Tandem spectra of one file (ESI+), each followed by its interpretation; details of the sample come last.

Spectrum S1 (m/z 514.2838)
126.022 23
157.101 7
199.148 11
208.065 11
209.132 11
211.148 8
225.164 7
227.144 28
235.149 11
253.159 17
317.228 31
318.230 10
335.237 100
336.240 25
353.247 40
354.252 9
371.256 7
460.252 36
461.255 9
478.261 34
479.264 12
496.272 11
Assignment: [M+H]+ of C26H43NO7S, probably 7-oxo-taurodeoxycholate, CC(CCC(=O)NCCS(=O)(=O)O)C1CCC2C3C(=O)CC4CC(O)CCC4(C)C3CC(O)C12C. Likely class: Steroids and steroid derivatives. It comes off at 4.1 min.
Fragment ions: 496.272: C26H42NO6S+ loss of H2O; 478.261: C26H40NO5S+ loss of 2 H2O; 460.252: C26H38NO4S+ loss of 3 H2O; 353.247: C24H33O2+ loss of C2H11NO5S; 335.237: C24H31O+ loss of C2H13NO6S; 253.159: C18H21O+; 227.144: C16H19O+; 225.164: C17H21+; 211.148: C16H19+; 209.132: C16H17+; 208.065: C7H14NO4S+ from *C(C)CCC(=O)NCCS(=O)(=O)O; 199.148: C15H19+; 157.101: C12H13+; 126.022: C2H8NO3S+
Ranked candidates for C26H43NO7S [M+H]+: 7-oxo-taurodeoxycholate, CC(CCC(=O)NCCS(=O)(=O)O)C1CCC2C3C(=O)CC4CC(O)CCC4(C)C3CC(O)C12C, p=70%; none of these, p=30%

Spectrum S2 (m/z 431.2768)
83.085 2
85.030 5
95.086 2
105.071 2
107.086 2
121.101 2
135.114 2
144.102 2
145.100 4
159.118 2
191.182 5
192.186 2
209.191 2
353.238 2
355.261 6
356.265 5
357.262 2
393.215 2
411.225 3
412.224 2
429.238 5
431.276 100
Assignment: Ion formula probably C24H40NaO5+. It comes off at 5.2 min.

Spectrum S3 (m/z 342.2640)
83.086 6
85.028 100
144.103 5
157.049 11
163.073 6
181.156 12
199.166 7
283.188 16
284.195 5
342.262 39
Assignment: Ion formula C19H36NO4+; adduct and structure open. Likely class: Fatty Acyls. This scan alone may not settle the call. It comes off at 5.1 min.
Fragment ions: 342.262: C19H36NO4+ (precursor); 157.049: C7H9O4+ loss of C12H27N; 144.103: C7H14NO2+ loss of C12H22O2; 85.028: C4H5O2+; 83.086: C6H11+

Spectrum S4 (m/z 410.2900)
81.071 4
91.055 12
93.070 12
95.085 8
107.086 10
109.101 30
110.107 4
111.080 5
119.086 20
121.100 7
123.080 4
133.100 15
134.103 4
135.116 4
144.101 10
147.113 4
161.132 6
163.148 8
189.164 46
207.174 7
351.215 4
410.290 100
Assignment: C23H40NO5+; most likely C23H39NO5 as [M+H]+. No structure assigned. It comes off at 5.4 min.
Fragment ions: 410.290: C23H40NO5+ (precursor); 351.215: C20H31O5+ loss of C3H9N; 207.174: C14H23O+; 189.164: C14H21+; 163.148: C12H19+; 161.132: C12H17+; 144.101: C7H14NO2+; 135.116: C10H15+; 133.100: C10H13+; 123.080: C8H11O+; 121.100: C9H13+; 119.086: C9H11+; 111.080: C7H11O+; 109.101: C8H13+; 107.086: C8H11+; 95.085: C7H11+; 93.070: C7H9+; 91.055: C7H7+

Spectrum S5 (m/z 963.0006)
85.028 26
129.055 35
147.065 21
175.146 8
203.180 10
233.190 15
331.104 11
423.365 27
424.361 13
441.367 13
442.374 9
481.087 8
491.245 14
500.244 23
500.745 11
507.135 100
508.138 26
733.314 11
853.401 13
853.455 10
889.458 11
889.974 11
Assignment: Low-mass fragments fit 129.055 C6H9O3+, 85.028 C4H5O2+. It comes off at 5.3 min.

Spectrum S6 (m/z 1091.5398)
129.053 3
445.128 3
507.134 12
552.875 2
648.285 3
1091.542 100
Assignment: [M+Na]+ of C54H84O21; probably Soyasaponin bg, CC1=C(O)C(=O)CC(OC2CC(C)(C)CC3C4=CCC5C6(C)CCC(OC7OC(C(=O)O)C(O)C(O)C7OC7OC(CO)C(O)C(O)C7OC7OC(C)C(O)C(O)C7O)C(C)(CO)C6CCC5(C)C4(C)CCC23C)O1 or a near isomer. Likely class: Prenol lipids. It comes off at 5.6 min.
Fragment ions: 1091.542: C54H84NaO21+ (precursor); 445.128: C26H21O7+; 129.053: C4H10NaO3+
Ranked candidates for C54H84O21 [M+Na]+: Soyasaponin bg, CC1=C(O)C(=O)CC(OC2CC(C)(C)CC3C4=CCC5C6(C)CCC(OC7OC(C(=O)O)C(O)C(O)C7OC7OC(CO)C(O)C(O)C7OC7OC(C)C(O)C(O)C7O)C(C)(CO)C6CCC5(C)C4(C)CCC23C)O1, p=89%; none of these, p=11%

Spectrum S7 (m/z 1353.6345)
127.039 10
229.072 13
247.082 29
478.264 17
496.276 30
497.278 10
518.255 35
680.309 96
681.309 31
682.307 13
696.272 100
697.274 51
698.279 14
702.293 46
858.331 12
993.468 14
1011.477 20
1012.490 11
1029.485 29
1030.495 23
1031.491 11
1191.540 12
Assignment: Ion formula probably C63H101O31+. This scan alone may not settle the call. Some main peaks are unassigned, so the spectrum may be mixed. It comes off at 4.2 min.

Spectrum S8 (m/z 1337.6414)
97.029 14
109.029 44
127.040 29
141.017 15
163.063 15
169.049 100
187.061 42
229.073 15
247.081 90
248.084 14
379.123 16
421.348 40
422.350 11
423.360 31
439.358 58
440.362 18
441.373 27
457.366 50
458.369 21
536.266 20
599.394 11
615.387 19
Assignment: C63H101O30+; most likely C63H100O30 as [M+H]+. No structure assigned. It comes off at 4.4 min.
Fragment ions: 457.366: C30H49O3+; 441.373: C30H49O2+; 439.358: C30H47O2+; 379.123: C15H23O11+; 247.081: C10H15O7+; 187.061: C8H11O5+; 169.049: C8H9O4+; 127.040: C6H7O3+; 109.029: C6H5O2+; 97.029: C5H5O2+

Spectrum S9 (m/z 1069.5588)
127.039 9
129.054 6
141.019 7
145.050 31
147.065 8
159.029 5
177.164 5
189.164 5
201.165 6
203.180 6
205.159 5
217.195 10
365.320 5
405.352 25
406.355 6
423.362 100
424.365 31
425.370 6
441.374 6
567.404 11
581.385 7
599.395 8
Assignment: [M+H]+ of C54H84O21; probably Soyasaponin bg, CC1=C(O)C(=O)CC(OC2CC(C)(C)CC3C4=CCC5C6(C)CCC(OC7OC(C(=O)O)C(O)C(O)C7OC7OC(CO)C(O)C(O)C7OC7OC(C)C(O)C(O)C7O)C(C)(CO)C6CCC5(C)C4(C)CCC23C)O1 or a near isomer. It comes off at 5.6 min.
Fragment ions: 599.395: C36H55O7+; 441.374: C30H49O2+; 423.362: C30H47O+; 405.352: C30H45+; 365.320: C27H41+; 217.195: C16H25+; 205.159: C14H21O+; 203.180: C15H23+; 201.165: C15H21+; 189.164: C14H21+; 177.164: C13H21+; 159.029: C6H7O5+; 147.065: C6H11O4+; 145.050: C6H9O4+; 141.019: C6H5O4+; 129.054: C6H9O3+; 127.039: C6H7O3+
Ranked candidates for C54H84O21 [M+H]+: Soyasaponin bg, CC1=C(O)C(=O)CC(OC2CC(C)(C)CC3C4=CCC5C6(C)CCC(OC7OC(C(=O)O)C(O)C(O)C7OC7OC(CO)C(O)C(O)C7OC7OC(C)C(O)C(O)C7O)C(C)(CO)C6CCC5(C)C4(C)CCC23C)O1, p=72%; none of these, p=28%

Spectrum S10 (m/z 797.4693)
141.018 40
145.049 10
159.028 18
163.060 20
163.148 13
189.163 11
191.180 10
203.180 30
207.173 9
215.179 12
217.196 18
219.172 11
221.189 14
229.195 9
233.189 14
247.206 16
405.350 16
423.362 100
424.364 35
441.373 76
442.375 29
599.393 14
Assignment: Tentatively Soyasaponin III, CC1(C)CC(O)C2(C)CCC3(C)C(=CCC4C5(C)CCC(OC6OC(C(=O)O)C(O)C(O)C6OC6OC(CO)C(O)C(O)C6O)C(C)(CO)C5CCC43C)C2C1 or a related isomer (C42H68O14, [M+H]+). Likely class: Prenol lipids. It comes off at 5.4 min.
Fragment ions: 599.393: C36H55O7+ loss of C6H14O7; 441.373: C30H49O2+; 423.362: C30H47O+; 405.350: C30H45+; 247.206: C17H27O+; 229.195: C17H25+; 221.189: C15H25O+; 215.179: C16H23+; 203.180: C15H23+; 191.180: C14H23+; 189.163: C14H21+; 163.148: C12H19+; 163.060: C6H11O5+; 159.028: C6H7O5+; 145.049: C6H9O4+; 141.018: C6H5O4+
Ranked candidates for C42H68O14 [M+H]+: Soyasaponin III, CC1(C)CC(O)C2(C)CCC3(C)C(=CCC4C5(C)CCC(OC6OC(C(=O)O)C(O)C(O)C6OC6OC(CO)C(O)C(O)C6O)C(C)(CO)C5CCC43C)C2C1, p=69%; CC1(C)CC2C3=CCC4C5(C)CCC(OC6OC(C(=O)O)C(O)C(O)C6OC6OC(CO)C(O)C(O)C6O)C(C)(CO)C5CCC4(C)C3(C)CCC2(C)CC1O, p=7%; none of these, p=24%

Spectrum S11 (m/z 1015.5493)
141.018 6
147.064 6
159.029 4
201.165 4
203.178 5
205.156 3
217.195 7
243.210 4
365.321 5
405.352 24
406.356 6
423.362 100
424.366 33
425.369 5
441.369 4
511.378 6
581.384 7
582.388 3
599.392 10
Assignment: C51H83O20+; most likely C51H82O20 as [M+H]+. No structure assigned. It comes off at 5.3 min.
Fragment ions: 599.392: C36H55O7+; 581.384: C36H53O6+; 511.378: C33H51O4+; 423.362: C30H47O+; 405.352: C30H45+; 365.321: C27H41+; 217.195: C16H25+; 203.178: C15H23+; 147.064: C6H11O4+; 141.018: C6H5O4+

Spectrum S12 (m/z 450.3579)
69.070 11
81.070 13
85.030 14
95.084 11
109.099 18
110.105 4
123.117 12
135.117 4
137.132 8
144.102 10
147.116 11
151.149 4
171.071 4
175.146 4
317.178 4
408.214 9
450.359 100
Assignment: Ion formula C27H48NO4+; adduct and structure open. This scan alone may not settle the call. It comes off at 6.6 min.

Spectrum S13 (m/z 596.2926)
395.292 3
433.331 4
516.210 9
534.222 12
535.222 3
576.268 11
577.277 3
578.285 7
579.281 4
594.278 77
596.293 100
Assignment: Formula candidates: C30H43N3NaO8+, score 0.13. It comes off at 5.1 min.

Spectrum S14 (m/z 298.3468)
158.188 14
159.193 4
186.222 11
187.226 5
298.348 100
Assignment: Ion formula probably C20H44N+. This scan alone may not settle the call. It comes off at 6.7 min.

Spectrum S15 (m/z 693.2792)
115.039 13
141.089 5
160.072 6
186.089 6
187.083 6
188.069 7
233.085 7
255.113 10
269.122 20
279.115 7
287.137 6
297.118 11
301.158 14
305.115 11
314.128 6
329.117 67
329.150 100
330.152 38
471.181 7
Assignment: Low-mass fragments fit 115.039 C5H7O3+. Formula candidates: C38H42N2NaO9+, score 0.09. It comes off at 6.0 min.

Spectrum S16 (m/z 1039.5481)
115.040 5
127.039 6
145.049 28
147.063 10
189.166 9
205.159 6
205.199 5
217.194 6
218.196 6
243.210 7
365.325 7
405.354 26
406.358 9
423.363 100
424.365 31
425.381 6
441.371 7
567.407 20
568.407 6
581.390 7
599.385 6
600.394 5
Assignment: Tentatively 3-Rha(1-2)Ara(1-2)GluA-22-DDMP Soyasaponenol B (NMR), CC1=C(O)C(=O)CC(OC2CC(C)(C)CC3C4=CCC5C6(C)CCC(OC7OC(C(=O)O)C(O)C(O)C7OC7OCC(O)C(O)C7OC7OC(C)C(O)C(O)C7O)C(C)(CO)C6CCC5(C)C4(C)CCC23C)O1 or a related isomer (C53H82O20, [M+H]+). Likely class: Organooxygen compounds. This ion alone may not settle the call. It comes off at 5.7 min.
Fragment ions: 581.390: C29H57O11+; 441.371: C30H49O2+; 423.363: C30H47O+; 243.210: C18H27+; 217.194: C16H25+; 205.159: C14H21O+; 145.049: C6H9O4+; 127.039: C6H7O3+; 115.040: C5H7O3+

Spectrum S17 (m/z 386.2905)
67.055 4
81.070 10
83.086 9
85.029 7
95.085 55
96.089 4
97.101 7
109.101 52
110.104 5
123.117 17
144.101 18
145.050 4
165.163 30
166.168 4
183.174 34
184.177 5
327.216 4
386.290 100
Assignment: C21H40NO5+; most likely C21H39NO5 as [M+H]+. No structure assigned. It comes off at 5.3 min.
Fragment ions: 386.290: C21H40NO5+ (precursor); 327.216: C18H31O5+ loss of C3H9N; 183.174: C12H23O+; 165.163: C12H21+; 145.050: C6H9O4+; 144.101: C7H14NO2+; 123.117: C9H15+; 109.101: C8H13+; 97.101: C7H13+; 95.085: C7H11+; 85.029: C4H5O2+; 83.086: C6H11+; 81.070: C6H9+; 67.055: C5H7+

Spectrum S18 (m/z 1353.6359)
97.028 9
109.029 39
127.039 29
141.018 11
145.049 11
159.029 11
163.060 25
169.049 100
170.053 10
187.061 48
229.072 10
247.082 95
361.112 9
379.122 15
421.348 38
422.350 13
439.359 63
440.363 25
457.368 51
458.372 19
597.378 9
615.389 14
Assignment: Ion formula probably C63H101O31+. Likely class: Organooxygen compounds. It comes off at 4.3 min.
Fragment ions: 457.368: C30H49O3+; 379.122: C15H23O11+; 361.112: C15H21O10+; 247.082: C10H15O7+; 187.061: C8H11O5+; 169.049: C8H9O4+; 163.060: C6H11O5+; 159.029: C6H7O5+; 145.049: C6H9O4+; 141.018: C6H5O4+; 127.039: C6H7O3+; 109.029: C6H5O2+; 97.028: C5H5O2+

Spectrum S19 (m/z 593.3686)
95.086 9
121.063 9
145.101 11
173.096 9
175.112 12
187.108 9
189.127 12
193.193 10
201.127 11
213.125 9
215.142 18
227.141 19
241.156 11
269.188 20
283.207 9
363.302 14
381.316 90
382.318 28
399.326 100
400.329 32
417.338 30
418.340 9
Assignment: C33H53O9+; most likely C33H52O9 as [M+H]+. No structure assigned. It comes off at 5.9 min.
Fragment ions: 417.338: C27H45O3+ loss of C6H8O6; 399.326: C27H43O2+ loss of C6H10O7; 381.316: C27H41O+; 215.142: C15H19O+; 201.127: C14H17O+; 189.127: C13H17O+; 175.112: C12H15O+; 173.096: C12H13O+; 145.101: C11H13+; 95.086: C7H11+

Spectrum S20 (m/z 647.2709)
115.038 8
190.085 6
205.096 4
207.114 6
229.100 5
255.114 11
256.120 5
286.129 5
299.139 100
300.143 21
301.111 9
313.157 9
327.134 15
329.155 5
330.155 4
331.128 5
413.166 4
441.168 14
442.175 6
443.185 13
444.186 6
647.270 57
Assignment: Low-mass fragments fit 115.038 C5H7O3+. It comes off at 5.6 min.

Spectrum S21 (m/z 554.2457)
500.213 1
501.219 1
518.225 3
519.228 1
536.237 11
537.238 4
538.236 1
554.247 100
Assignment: Neutral losses: 2 H2O to 518.225, 3 H2O to 500.213. It comes off at 4.4 min.

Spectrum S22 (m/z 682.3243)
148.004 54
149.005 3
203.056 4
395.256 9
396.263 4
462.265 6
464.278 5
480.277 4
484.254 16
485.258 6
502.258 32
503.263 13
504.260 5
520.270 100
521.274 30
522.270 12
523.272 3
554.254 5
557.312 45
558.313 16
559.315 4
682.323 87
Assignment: C32H53NNaO11S+; most likely C32H53NO11S as [M+Na]+. No structure assigned. Likely class: Steroids and steroid derivatives. It comes off at 4.5 min.
Fragment ions: 682.323: C32H53NNaO11S+ (precursor); 520.270: C26H43NNaO6S+ loss of C6H10O5; 484.254: C24H38NO9+ loss of C8H15NaO2S; 395.256: C24H36NaO3+; 148.004: C2H7NNaO3S+
Ranked candidates for C32H53NO11S [M+Na]+: CC(CCC(=O)NCCS(=O)(=O)O)C1CCC2C3C(=O)CC4CC(OC5OC(CO)C(O)C(O)C5O)CCC4(C)C3CCC12C (in silico), p=14%; CC(CCC(=O)NCCS(=O)(=O)O)C1CCC2C3C(OC4OC(CO)C(O)C(O)C4O)CC4CC(=O)CCC4(C)C3CCC12C (in silico), p=4%; none of these, p=82%

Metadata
Source: Acinonyx jubatus
Acquired on: maXis
Sample: treatment: beef-only diet; method: C18 UHPLC, maXis Q-TOF, positive mode; extract: 50% methanol; material: feces
Project: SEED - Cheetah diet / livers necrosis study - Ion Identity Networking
Tags: cheetah, liver, diet, food, fecal
